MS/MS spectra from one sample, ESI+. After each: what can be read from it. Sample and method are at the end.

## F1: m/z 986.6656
{291.2315  215 = C19H31O2+; 247.2055  198 = C17H27O+; 177.1122  187 = C8H17O4+; 147.0805  97 = C10H11O+; 133.0860  655 = C6H13O3+; 131.0704  139 = C6H11O3+; 121.0649  95 = C8H9O+; 89.0603  999 = C4H9O2+; 87.0446  387 = C4H7O2+; 85.1018  158 = C6H13+}
Result: [M+NH4]+ of C49H92O18; best candidate, uncertain: CCCCCCCCCc1ccc(OCCOCCOCCOCCOCCOCCOCCOCCOCCOCCOCCOCCOCCOCCOCCOCCOCCO)cc1. Retention 322 s.
Possible structures for C49H92O18 [M+NH4]+ (probability): CCCCCCCCCc1ccc(OCCOCCOCCOCCOCCOCCOCCOCCOCCOCCOCCOCCOCCOCCOCCOCCOCCO)cc1: 0.60; something else: 0.40

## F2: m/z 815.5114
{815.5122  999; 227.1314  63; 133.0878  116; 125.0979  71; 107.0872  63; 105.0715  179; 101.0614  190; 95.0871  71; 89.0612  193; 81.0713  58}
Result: Composition C41H76NaO14+; not identified further. Another ion of the same compound would help confirm this. Retention 325 s.

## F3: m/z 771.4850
{771.4859  999 = precursor; 685.3766  41 = C33H58NaO13+ loss of C6H14; 227.1305  30; 133.0860  63 = C6H13O3+; 125.0961  33; 109.1015  23 = C8H13+; 105.0702  204 = C8H9+; 95.0861  25 = C7H11+; 89.0602  103 = C4H9O2+; 87.0445  33 = C4H7O2+}
Result: Tentatively CCCCCCCCCc1ccc(OCCOCCOCCOCCOCCOCCOCCOCCOCCOCCOCCOCCO)cc1 or a related isomer (C39H72O13, [M+Na]+). Another ion of the same compound would help confirm this. Retention 324 s.

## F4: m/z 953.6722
{953.6740  999 = precursor; 233.1775  9; 175.1334  29 = C9H19O3+; 133.0874  17; 117.0912  64 = C6H13O2+; 115.0756  33 = C6H11O2+; 112.0873  37; 99.0818  21; 89.0602  33 = C4H9O2+; 87.0454  35}
Result: C48H98NaO16+; most likely C48H98O16 as [M+Na]+. No structure assigned. Another ion of the same compound would help confirm this. Retention 376 s.

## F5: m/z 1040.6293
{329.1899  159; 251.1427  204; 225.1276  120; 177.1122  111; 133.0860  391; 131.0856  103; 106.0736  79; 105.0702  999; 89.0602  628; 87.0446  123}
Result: Low-mass fragments fit 133.0860 C6H13O3+, 131.0856 C10H11+, 105.0702 C8H9+, 89.0602 C4H9O2+, 87.0446 C4H7O2+. No formula scored well. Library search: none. Retention 331 s.

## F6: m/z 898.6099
{291.2314  224 = C19H31O2+; 247.2054  198 = C17H27O+; 177.1122  174 = C8H17O4+; 147.0804  98 = C10H11O+; 133.0860  642 = C6H13O3+; 131.0704  121 = C6H11O3+; 121.0649  120 = C8H9O+; 89.0602  999 = C4H9O2+; 87.0446  344 = C4H7O2+; 85.1017  173 = C6H13+}
Result: Tentatively CCCCCCCCCc1ccc(OCCOCCOCCOCCOCCOCCOCCOCCOCCOCCOCCOCCOCCOCCOCCO)cc1 or a related isomer (C45H84O16, [M+NH4]+). Retention 322 s.
Possible structures for C45H84O16 [M+NH4]+ (probability): CCCCCCCCCc1ccc(OCCOCCOCCOCCOCCOCCOCCOCCOCCOCCOCCOCCOCCOCCOCCO)cc1: 0.39; CCC(C)CCC(CC)c1ccc(OCCOCCOCCOCCOCCOCCOCCOCCOCCOCCOCCOCCOCCOCCOCCO)cc1: 0.04; something else: 0.57

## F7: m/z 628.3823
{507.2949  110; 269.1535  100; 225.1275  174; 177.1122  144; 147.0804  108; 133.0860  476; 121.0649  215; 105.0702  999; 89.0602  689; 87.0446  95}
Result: Low-mass fragments fit 133.0860 C6H13O3+, 121.0649 C8H9O+, 105.0702 C8H9+, 89.0602 C4H9O2+, 87.0446 C4H7O2+. No formula scored well. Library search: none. Retention 321 s.

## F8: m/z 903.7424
{903.7412  999 = precursor; 622.5019  46; 621.4874  151; 599.5051  96 = C39H67O4+; 117.0927  46; 109.1028  60; 95.0861  95 = C7H11+; 93.0713  53; 83.0868  53; 81.0705  111 = C6H9+}
Result: C57H100NaO6+; most likely C57H100O6 as [M+Na]+. No structure assigned. Class: Glycerolipids. A better scan would help confirm this. Retention 425 s.

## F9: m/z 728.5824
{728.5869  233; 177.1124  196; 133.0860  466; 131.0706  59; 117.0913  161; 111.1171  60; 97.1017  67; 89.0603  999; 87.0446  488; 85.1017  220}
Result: Low-mass fragments fit 133.0860 C6H13O3+, 131.0706 C6H11O3+, 117.0913 C6H13O2+, 111.1171 C8H15+, 97.1017 C7H13+, 89.0603 C4H9O2+, 87.0446 C4H7O2+, 85.1017 C6H13+. No formula scored well. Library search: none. Retention 359 s.

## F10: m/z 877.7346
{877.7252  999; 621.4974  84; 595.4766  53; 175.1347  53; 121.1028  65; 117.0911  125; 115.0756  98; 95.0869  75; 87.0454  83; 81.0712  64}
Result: Low-mass fragments fit 117.0911 C6H13O2+, 115.0756 C6H11O2+. No formula scored well. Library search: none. Retention 427 s.

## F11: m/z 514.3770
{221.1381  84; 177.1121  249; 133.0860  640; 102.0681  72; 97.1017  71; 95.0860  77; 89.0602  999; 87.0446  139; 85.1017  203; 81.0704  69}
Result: Low-mass fragments fit 133.0860 C6H13O3+, 97.1017 C7H13+, 95.0860 C7H11+, 89.0602 C4H9O2+, 87.0446 C4H7O2+, 85.1017 C6H13+, 81.0704 C6H9+. No formula scored well. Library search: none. Retention 326 s.

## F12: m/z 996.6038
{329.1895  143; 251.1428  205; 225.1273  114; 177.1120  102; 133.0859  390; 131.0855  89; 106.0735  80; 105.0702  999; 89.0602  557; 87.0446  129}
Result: Low-mass fragments fit 133.0859 C6H13O3+, 131.0855 C10H11+, 105.0702 C8H9+, 89.0602 C4H9O2+, 87.0446 C4H7O2+. No formula scored well. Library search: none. Retention 330 s.

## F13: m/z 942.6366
{291.2315  208 = C19H31O2+; 247.2056  199 = C17H27O+; 177.1122  178 = C8H17O4+; 147.0804  88 = C10H11O+; 133.0860  640 = C6H13O3+; 131.0704  128 = C6H11O3+; 121.0649  108 = C8H9O+; 89.0602  999 = C4H9O2+; 87.0446  383 = C4H7O2+; 85.1017  170 = C6H13+}
Result: Tentatively CCCCCCCCCc1ccc(OCCOCCOCCOCCOCCOCCOCCOCCOCCOCCOCCOCCOCCOCCOCCOCCO)cc1 or a related isomer (C47H88O17, [M+NH4]+). Retention 322 s.
Possible structures for C47H88O17 [M+NH4]+ (probability): CCCCCCCCCc1ccc(OCCOCCOCCOCCOCCOCCOCCOCCOCCOCCOCCOCCOCCOCCOCCOCCO)cc1: 0.37; CCCCCCC(C)(C)c1ccc(OCCOCCOCCOCCOCCOCCOCCOCCOCCOCCOCCOCCOCCOCCOCCOCCO)cc1: 0.07; CCCCCC(C)(CC)c1ccc(OCCOCCOCCOCCOCCOCCOCCOCCOCCOCCOCCOCCOCCOCCOCCOCCO)cc1: 0.06; CCCC(C)(CC(C)C)c1ccc(OCCOCCOCCOCCOCCOCCOCCOCCOCCOCCOCCOCCOCCOCCOCCOCCO)cc1: 0.06; something else: 0.44

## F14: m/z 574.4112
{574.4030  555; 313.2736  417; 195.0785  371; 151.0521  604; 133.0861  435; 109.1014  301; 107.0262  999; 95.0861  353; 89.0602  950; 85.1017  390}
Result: Low-mass fragments fit 133.0861 C6H13O3+, 109.1014 C8H13+, 95.0861 C7H11+, 89.0602 C4H9O2+, 85.1017 C6H13+. No formula scored well. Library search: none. Retention 348 s.

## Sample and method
Species: Homo sapiens
Instrument: Q Exactive
Preparation in this study: Skin swabs extracted and analysed by untargeted LC-MS/MS on a Q Exactive.
Material: skin swab
Data set: MS Person Group 2
Keywords: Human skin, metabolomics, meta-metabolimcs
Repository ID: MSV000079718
